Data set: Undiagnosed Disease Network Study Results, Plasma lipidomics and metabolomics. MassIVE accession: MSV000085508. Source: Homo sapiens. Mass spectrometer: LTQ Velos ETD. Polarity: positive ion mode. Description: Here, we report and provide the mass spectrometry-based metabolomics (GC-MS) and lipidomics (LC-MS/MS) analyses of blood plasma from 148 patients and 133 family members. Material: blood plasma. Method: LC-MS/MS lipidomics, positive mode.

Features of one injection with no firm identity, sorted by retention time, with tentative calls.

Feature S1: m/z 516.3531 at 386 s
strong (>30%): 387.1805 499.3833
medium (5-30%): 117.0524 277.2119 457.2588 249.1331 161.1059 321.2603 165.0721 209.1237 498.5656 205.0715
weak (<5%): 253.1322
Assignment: The ion is C27H50NO8+. A better scan would help confirm this. Some main peaks are unassigned, so the spectrum may be mixed.

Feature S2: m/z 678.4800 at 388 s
strong (>30%): 133.0861 [C6H13O3+] 291.2322 [C19H31O2+] 247.2060 [C17H27O+]
medium (5-30%): 177.1122 [C8H17O4+] 165.0912 [C10H13O2+] 121.0648 [C8H9O+] 147.0806 [C10H11O+] 209.1173 [C12H17O3+] 335.2588 [C21H35O3+] 273.2217 [C19H29O+] 131.0704 [C6H11O3+] 191.1067 [C12H15O2+] 175.0968 [C8H15O4+] 221.1388 [C10H21O5+] 661.4527 [C35H65O11+ (loss of NH3)] 149.0961 [C10H13O+]
weak (<5%): 678.4871 [precursor] 193.1226 [C12H17O2+]
Assignment: Tentatively CCCCCCCCCc1ccc(OCCOCCOCCOCCOCCOCCOCCOCCOCCOCCO)cc1 or a related isomer (C35H64O11, [M+NH4]+). Likely class: Phenol ethers. (p = 0.53).
Structure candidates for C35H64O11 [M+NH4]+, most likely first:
- CCCCCCCCCc1ccc(OCCOCCOCCOCCOCCOCCOCCOCCOCCOCCO)cc1, p=0.34
- CC(C)CC(C)CC(C)c1ccc(OCCOCCOCCOCCOCCOCCOCCOCCOCCOCCO)cc1, p=0.06
- CCC(C)CCC(CC)c1ccc(OCCOCCOCCOCCOCCOCCOCCOCCOCCOCCO)cc1, p=0.06
- CCCCCCC(C)(C)c1ccc(OCCOCCOCCOCCOCCOCCOCCOCCOCCOCCO)cc1, p=0.04
- CC(C)CCCCCCc1ccc(OCCOCCOCCOCCOCCOCCOCCOCCOCCOCCO)cc1, p=0.03
- not listed, p=0.47

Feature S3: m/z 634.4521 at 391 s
strong (>30%): 133.0860 [C6H13O3+] 291.2321 [C19H31O2+] 247.2059 [C17H27O+]
medium (5-30%): 165.0911 [C10H13O2+] 177.1123 [C8H17O4+] 121.0648 [C8H9O+] 147.0806 [C10H11O+] 209.1174 [C12H17O3+] 149.0962 [C10H13O+] 273.2215 [C19H29O+] 131.0704 [C6H11O3+] 191.1067 [C12H15O2+]
weak (<5%): 335.2585 [C21H35O3+] 163.1119 [C11H15O+] 193.1225 [C12H17O2+]
Assignment: Tentatively Nonoxynol-9, CCCCCCCCCc1ccc(OCCOCCOCCOCCOCCOCCOCCOCCOCCO)cc1 (C33H60O10, [M+NH4]+). Likely class: Phenol ethers. (p = 0.52).
Structure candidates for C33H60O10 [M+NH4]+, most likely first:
- Nonoxynol-9, CCCCCCCCCc1ccc(OCCOCCOCCOCCOCCOCCOCCOCCOCCO)cc1, p=0.52
- CCC(C)CCC(CC)c1ccc(OCCOCCOCCOCCOCCOCCOCCOCCOCCO)cc1, p=0.07
- CCC(C)CC(C)(CC)c1ccc(OCCOCCOCCOCCOCCOCCOCCOCCOCCO)cc1, p=0.06
- CCCCCCC(C)(C)c1ccc(OCCOCCOCCOCCOCCOCCOCCOCCOCCO)cc1, p=0.05
- not listed, p=0.30

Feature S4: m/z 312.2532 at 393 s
strong (>30%): 183.1016 [C10H15O3+ (piece *c1ccc(OCCOCCO)cc1)] 121.0647 [C8H9O+]
medium (5-30%): 165.0910 [C10H13O2+] 312.2536 [precursor] 95.0487 [C6H7O+]
Assignment: Likely NP-40, CC(C)(C)CC(C)(C)c1ccc(OCCOCCO)cc1 (C18H30O3, [M+NH4]+). (p = 0.76).
Structure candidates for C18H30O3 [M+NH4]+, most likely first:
- NP-40, CC(C)(C)CC(C)(C)c1ccc(OCCOCCO)cc1, p=0.76
- not listed, p=0.24

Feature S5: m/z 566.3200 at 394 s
strong (>30%): 507.2488 [C25H41NaO7P+ (loss of C3H9N)] 146.9820 [C2H5NaO4P+]
medium (5-30%): 383.2561 566.3228 [precursor] 361.2741 [C23H37O3+]
Assignment: Likely the lipid LPC 20:4 (C28H50NO7P, [M+Na]+). (p = 0.89)

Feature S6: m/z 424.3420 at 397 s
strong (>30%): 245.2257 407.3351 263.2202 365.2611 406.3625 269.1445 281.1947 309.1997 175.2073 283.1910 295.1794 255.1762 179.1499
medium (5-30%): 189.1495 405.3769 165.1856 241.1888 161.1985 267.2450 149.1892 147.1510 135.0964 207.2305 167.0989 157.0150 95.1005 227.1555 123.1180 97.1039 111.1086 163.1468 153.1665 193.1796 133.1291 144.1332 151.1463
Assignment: Tentative composition C25H46NO4+. Some main peaks are unassigned, so the spectrum may be mixed.

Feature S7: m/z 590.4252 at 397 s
strong (>30%): 531.2485 133.0861 291.2322 [C19H31O2+] 247.2060 [C17H27O+] 104.1069
medium (5-30%): 165.0912 [C10H13O2+] 121.0648 [C8H9O+] 177.1122 209.1174 [C12H17O3+] 147.0805 [C10H11O+] 146.9820 273.2216 [C19H29O+] 149.0962 [C10H13O+]
weak (<5%): 447.2596 [C22H39O9+] 335.2583 191.1069 [C12H15O2+]
Assignment: The ion is C31H60NO9+. Likely class: Phenol ethers. (p = 0.98)

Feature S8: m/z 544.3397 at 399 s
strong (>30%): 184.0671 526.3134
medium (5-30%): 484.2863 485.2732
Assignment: The ion is C28H51NO7P+. A better scan would help confirm this. Some main peaks are unassigned, so the spectrum may be mixed.

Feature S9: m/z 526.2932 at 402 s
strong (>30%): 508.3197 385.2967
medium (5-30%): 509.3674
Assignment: Tentative composition C30H36N7O2+. A better scan would help confirm this. Some main peaks are unassigned, so the spectrum may be mixed.

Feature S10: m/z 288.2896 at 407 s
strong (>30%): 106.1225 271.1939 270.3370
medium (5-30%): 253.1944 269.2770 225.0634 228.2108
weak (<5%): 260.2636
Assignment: Tentative composition C17H38NO2+. Some main peaks are unassigned, so the spectrum may be mixed.

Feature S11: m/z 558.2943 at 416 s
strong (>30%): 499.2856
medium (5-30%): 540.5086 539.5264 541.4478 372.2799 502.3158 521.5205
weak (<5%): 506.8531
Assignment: Tentative composition C26H50KNO7P+. Another ion of the same compound would help confirm this.

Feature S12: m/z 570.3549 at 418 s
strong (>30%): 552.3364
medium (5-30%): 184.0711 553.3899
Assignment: The ion is C30H53NO7P+. A better scan would help confirm this.

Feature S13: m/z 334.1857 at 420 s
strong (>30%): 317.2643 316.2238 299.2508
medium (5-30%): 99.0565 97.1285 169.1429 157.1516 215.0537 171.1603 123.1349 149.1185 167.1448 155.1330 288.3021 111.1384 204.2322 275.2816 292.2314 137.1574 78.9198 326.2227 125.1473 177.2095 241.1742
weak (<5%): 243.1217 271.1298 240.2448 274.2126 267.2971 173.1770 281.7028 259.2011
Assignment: The ion is C15H28NO7+. A better scan would help confirm this. Some main peaks are unassigned, so the spectrum may be mixed.

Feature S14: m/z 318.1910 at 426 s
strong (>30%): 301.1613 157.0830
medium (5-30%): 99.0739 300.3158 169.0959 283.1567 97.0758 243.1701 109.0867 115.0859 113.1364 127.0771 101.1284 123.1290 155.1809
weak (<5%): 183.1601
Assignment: Tentative composition C15H28NO6+. A better scan would help confirm this.

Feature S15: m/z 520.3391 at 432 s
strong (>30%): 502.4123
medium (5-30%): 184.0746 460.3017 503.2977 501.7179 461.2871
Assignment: The ion is C26H51NO7P+. A better scan would help confirm this. Some main peaks are unassigned, so the spectrum may be mixed.

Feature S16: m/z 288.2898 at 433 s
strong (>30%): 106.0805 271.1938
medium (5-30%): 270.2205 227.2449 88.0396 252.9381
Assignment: Tentative composition C17H38NO2+. Some main peaks are unassigned, so the spectrum may be mixed.
